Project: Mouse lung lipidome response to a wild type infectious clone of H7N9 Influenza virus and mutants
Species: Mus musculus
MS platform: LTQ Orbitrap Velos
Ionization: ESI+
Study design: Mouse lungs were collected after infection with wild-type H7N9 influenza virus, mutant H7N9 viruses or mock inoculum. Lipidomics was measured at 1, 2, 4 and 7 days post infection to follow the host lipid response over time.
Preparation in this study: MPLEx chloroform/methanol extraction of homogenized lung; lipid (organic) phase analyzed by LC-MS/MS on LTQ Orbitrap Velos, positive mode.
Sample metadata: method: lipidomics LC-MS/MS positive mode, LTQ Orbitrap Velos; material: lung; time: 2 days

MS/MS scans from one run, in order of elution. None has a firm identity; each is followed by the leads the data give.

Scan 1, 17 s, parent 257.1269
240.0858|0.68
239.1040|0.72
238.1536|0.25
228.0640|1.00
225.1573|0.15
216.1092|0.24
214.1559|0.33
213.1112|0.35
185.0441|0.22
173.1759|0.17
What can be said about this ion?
Not annotated.

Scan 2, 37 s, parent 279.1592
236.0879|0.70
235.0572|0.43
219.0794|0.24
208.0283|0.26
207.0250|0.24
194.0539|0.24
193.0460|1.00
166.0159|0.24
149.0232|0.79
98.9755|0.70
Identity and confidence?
Ion formula C16H23O4+; adduct and structure open. A better scan would help confirm this.

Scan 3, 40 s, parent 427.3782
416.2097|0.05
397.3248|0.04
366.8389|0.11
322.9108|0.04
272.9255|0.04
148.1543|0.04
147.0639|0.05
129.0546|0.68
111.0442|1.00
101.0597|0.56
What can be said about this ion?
Ranked ion formulas (unconfirmed): C26H51O4+ (score 0.80, explains 53%). Top candidate: [M+H]+ of C26H50O4. Assuming C26H51O4+: fragment formulas: 129.0546 C6H9O3+, 111.0442 C6H7O2+, 101.0597 C5H9O2+.

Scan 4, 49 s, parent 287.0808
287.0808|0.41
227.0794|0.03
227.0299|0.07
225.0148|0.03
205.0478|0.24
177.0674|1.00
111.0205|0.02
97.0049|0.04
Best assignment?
Ranked ion formulas (unconfirmed): C9H21O6P2+ (score 0.26, explains 58%).

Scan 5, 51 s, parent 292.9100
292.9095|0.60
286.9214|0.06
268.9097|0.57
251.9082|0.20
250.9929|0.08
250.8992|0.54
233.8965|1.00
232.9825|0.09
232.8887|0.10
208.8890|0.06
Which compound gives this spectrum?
Reads as inorganic or metal-containing ion. Confidence 0.80.

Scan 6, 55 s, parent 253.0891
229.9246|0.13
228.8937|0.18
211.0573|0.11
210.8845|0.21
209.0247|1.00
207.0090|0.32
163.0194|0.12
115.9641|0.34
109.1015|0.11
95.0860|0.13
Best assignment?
By mass alone: 109.1015 C8H13+, 95.0860 C7H11+.

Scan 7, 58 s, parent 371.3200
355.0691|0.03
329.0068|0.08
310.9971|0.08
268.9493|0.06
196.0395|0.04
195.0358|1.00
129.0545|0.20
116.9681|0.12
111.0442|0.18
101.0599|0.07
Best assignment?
By mass alone: 111.0442 C6H7O2+, 101.0599 C5H9O2+.

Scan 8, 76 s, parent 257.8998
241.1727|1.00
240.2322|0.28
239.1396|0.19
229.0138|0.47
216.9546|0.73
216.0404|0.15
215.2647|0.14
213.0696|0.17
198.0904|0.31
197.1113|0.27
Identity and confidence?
Reads as inorganic or metal-containing ion. A better scan would help confirm this. Confidence 0.78.
